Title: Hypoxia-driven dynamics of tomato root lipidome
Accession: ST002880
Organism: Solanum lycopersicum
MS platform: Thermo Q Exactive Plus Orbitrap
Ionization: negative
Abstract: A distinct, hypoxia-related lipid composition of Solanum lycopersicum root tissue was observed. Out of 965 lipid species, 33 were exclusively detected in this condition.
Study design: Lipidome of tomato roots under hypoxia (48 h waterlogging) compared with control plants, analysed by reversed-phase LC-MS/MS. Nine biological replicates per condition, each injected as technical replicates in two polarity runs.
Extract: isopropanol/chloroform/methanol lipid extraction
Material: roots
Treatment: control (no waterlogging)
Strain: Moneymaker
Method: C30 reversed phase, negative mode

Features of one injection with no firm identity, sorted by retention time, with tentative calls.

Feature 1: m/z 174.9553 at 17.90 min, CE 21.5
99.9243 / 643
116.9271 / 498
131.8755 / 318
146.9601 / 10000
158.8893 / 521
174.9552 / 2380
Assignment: Reads as inorganic or metal-containing ion. Confidence 0.80.

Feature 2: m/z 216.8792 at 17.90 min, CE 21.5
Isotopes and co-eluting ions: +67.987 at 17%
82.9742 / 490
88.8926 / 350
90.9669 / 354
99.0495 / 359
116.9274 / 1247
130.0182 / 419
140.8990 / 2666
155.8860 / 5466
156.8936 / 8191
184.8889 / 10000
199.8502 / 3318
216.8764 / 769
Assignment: Reads as inorganic or metal-containing ion. Confidence 0.80.

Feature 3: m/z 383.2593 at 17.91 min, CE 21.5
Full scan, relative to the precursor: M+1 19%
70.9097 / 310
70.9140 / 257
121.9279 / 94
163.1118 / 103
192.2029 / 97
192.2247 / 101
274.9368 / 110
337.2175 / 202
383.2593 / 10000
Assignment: Best ion formula, uncertain: C25H35O3-.

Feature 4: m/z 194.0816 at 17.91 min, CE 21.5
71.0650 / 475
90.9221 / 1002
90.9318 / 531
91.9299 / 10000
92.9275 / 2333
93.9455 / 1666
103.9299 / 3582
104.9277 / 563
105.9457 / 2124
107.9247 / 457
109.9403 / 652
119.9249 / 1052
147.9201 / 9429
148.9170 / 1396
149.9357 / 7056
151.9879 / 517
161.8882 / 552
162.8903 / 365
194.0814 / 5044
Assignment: Reads as inorganic or metal-containing ion. Confidence 0.80. The spectrum may be mixed.

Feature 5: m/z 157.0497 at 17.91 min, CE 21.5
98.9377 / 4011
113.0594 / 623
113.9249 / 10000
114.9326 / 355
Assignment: Reads as inorganic or metal-containing ion. Confidence 0.80. The spectrum may be mixed.

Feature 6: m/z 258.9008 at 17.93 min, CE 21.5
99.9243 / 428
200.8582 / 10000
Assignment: Reads as inorganic or metal-containing ion. A better scan would help confirm this. Confidence 0.78.

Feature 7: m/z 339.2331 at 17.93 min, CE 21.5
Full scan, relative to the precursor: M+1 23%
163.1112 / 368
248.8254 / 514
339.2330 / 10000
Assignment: Composition C23H31O2-; not identified further.

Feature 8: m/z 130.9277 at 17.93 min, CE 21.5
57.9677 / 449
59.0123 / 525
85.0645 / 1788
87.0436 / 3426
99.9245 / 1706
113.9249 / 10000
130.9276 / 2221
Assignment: Reads as inorganic or metal-containing ion. Confidence 0.80. The spectrum may be mixed.

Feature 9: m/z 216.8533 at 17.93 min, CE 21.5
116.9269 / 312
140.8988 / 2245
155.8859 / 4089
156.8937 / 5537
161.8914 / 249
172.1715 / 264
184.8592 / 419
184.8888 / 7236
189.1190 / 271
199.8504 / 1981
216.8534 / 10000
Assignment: Reads as inorganic or metal-containing ion. Confidence 0.80. The spectrum may be mixed.

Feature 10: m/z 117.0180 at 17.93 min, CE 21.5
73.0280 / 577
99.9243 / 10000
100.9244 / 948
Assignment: Reads as inorganic or metal-containing ion. A better scan would help confirm this. Confidence 0.78. The spectrum may be mixed.

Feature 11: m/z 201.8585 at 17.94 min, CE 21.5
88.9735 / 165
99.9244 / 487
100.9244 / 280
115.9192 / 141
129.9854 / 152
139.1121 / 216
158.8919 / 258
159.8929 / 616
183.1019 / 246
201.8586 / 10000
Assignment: Reads as inorganic or metal-containing ion. Confidence 0.80.

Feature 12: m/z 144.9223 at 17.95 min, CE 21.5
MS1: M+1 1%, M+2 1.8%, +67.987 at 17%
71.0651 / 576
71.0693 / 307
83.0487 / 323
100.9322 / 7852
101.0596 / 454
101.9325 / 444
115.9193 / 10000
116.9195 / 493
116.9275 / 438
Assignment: Reads as inorganic or metal-containing ion. Confidence 0.80.

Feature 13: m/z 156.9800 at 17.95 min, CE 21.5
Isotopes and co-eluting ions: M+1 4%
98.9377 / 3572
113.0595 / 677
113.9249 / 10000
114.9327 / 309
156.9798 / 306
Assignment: Reads as inorganic or metal-containing ion. Confidence 0.80.

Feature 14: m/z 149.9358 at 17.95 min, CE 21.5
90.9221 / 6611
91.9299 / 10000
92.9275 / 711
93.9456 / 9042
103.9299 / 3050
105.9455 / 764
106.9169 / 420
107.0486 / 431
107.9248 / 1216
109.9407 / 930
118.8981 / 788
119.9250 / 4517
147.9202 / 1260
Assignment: Reads as inorganic or metal-containing ion. Confidence 0.80.

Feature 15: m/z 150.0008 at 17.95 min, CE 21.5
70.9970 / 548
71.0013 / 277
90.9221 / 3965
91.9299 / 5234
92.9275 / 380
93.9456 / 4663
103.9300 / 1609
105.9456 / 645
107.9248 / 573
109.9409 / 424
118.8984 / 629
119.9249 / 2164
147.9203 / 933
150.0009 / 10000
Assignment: Reads as inorganic or metal-containing ion. Confidence 0.80. The spectrum may be mixed.

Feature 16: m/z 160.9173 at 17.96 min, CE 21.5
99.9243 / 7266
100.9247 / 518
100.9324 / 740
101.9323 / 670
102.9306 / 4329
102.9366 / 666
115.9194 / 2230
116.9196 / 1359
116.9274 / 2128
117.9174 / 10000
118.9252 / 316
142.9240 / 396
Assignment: Reads as inorganic or metal-containing ion. Confidence 0.80. The spectrum may be mixed.
